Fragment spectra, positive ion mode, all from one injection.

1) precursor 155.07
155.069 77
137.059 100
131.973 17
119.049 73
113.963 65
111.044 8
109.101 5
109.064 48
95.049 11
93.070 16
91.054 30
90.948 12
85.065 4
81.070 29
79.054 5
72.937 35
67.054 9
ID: No formula scored well. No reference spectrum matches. RT = 2.9 min

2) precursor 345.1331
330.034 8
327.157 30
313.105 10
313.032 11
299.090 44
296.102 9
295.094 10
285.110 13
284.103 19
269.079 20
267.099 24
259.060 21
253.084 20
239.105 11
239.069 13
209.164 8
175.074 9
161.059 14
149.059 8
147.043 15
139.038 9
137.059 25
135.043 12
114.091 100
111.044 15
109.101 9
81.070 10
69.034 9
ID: No formula scored well. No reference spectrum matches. RT = 2.9 min

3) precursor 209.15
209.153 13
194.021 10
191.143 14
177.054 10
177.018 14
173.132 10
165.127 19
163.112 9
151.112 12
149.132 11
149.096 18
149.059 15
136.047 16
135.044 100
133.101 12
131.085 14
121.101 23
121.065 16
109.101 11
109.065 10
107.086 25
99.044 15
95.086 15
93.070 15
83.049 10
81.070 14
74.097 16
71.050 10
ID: By mass alone: 74.097 C4H12N+. No formula scored well. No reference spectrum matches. RT = 2.9 min

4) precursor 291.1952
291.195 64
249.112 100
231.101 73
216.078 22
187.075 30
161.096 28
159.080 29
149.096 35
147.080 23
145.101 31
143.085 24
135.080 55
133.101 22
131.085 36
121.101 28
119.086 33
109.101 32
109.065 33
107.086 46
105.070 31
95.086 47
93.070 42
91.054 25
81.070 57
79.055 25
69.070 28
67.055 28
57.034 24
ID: By mass alone: 69.070 C5H9+, 67.055 C5H7+, 57.034 C3H5O+. No formula scored well. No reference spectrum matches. RT = 2.9 min

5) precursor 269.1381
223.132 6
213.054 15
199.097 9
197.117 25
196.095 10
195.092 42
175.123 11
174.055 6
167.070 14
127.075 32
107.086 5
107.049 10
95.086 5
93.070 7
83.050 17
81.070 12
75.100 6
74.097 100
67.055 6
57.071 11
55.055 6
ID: By mass alone: 74.097 C4H12N+, 57.071 C4H9+, 55.055 C4H7+. No formula scored well. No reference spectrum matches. RT = 2.9 min

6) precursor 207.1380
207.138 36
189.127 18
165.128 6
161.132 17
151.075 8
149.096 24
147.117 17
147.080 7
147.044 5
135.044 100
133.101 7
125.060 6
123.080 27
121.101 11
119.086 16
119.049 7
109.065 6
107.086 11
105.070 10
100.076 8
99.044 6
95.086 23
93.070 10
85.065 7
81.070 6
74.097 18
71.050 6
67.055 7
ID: By mass alone: 81.070 C6H9+, 74.097 C4H12N+, 67.055 C5H7+. No formula scored well. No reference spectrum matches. RT = 2.9 min

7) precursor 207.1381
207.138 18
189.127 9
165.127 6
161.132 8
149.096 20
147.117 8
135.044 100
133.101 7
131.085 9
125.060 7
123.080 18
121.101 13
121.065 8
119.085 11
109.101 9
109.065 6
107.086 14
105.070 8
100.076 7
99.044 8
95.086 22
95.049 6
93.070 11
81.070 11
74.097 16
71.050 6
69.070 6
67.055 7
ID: By mass alone: 74.097 C4H12N+, 69.070 C5H9+, 67.055 C5H7+. No formula scored well. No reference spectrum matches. RT = 2.9 min

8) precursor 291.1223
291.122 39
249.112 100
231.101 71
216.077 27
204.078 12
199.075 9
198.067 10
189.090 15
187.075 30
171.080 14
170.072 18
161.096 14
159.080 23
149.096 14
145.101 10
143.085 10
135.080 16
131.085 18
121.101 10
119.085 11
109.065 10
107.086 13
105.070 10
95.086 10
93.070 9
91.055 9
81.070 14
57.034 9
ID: By mass alone: 57.034 C3H5O+. No formula scored well. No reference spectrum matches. RT = 2.9 min

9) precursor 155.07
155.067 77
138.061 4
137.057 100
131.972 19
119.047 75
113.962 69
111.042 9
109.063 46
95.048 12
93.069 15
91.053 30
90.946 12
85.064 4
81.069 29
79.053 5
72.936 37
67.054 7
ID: No formula scored well. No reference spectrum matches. RT = 2.9 min

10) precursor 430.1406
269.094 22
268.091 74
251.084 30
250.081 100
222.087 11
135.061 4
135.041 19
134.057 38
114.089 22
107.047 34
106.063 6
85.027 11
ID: No formula scored well. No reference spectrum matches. RT = 2.9 min

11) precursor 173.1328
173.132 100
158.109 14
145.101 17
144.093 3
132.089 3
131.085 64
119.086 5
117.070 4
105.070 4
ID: No formula scored well. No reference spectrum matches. RT = 3.0 min

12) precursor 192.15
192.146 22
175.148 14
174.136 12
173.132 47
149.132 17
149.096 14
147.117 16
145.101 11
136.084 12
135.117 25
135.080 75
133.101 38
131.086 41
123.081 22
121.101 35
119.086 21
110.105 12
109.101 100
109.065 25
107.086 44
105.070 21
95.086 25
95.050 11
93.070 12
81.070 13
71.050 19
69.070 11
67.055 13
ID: By mass alone: 81.070 C6H9+, 69.070 C5H9+, 67.055 C5H7+. No formula scored well. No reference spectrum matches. RT = 3.0 min

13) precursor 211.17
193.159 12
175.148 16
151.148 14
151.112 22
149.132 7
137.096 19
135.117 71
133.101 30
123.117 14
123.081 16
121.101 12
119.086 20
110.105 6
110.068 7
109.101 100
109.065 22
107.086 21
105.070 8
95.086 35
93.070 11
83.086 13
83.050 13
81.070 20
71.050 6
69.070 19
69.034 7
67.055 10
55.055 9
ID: By mass alone: 83.086 C6H11+, 81.070 C6H9+, 69.070 C5H9+. No formula scored well. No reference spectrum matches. RT = 3.0 min

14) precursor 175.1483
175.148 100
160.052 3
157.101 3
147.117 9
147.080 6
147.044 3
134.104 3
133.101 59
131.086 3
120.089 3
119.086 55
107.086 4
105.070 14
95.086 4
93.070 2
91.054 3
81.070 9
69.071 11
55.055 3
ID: By mass alone: 81.070 C6H9+, 69.071 C5H9+, 55.055 C4H7+. No formula scored well. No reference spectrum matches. RT = 3.0 min

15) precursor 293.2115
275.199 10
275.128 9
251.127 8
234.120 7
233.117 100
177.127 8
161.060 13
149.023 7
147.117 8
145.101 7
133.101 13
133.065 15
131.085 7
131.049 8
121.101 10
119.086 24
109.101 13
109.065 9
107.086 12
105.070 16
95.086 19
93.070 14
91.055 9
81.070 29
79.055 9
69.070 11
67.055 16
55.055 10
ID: By mass alone: 69.070 C5H9+, 67.055 C5H7+, 55.055 C4H7+. No formula scored well. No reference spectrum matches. RT = 3.0 min

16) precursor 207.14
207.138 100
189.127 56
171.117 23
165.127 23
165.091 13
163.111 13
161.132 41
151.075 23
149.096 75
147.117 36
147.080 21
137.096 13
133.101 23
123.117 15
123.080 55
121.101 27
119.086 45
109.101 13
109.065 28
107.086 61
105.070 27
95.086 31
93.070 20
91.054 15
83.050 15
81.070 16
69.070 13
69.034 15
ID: By mass alone: 69.070 C5H9+. No formula scored well. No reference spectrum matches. RT = 3.0 min

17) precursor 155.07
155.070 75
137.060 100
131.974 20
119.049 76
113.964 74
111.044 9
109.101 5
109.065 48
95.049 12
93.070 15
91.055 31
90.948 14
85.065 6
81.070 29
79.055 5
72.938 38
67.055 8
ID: By mass alone: 81.070 C6H9+, 67.055 C5H7+. No formula scored well. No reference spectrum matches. RT = 3.0 min

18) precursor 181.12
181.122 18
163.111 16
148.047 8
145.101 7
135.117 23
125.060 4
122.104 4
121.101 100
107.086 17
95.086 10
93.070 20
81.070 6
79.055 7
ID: No formula scored well. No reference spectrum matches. RT = 3.0 min

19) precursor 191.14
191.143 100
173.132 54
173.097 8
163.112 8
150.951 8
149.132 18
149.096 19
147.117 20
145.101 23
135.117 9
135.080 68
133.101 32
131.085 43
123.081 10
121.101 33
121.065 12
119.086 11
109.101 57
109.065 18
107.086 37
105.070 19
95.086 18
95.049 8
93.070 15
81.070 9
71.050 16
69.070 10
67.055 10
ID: By mass alone: 81.070 C6H9+, 69.070 C5H9+, 67.055 C5H7+. No formula scored well. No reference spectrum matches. RT = 3.0 min

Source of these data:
Organism: Euphorbiaceae
MS platform: Q-Exactive Plus
Preparation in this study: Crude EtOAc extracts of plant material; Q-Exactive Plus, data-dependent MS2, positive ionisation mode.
Extract: ethyl acetate
Material: plant crude extract
Setting: New Caledonia
Method: Q-Exactive Plus, ddMS2, positive mode
Title: New Caledonian Euphorbiaceae part1
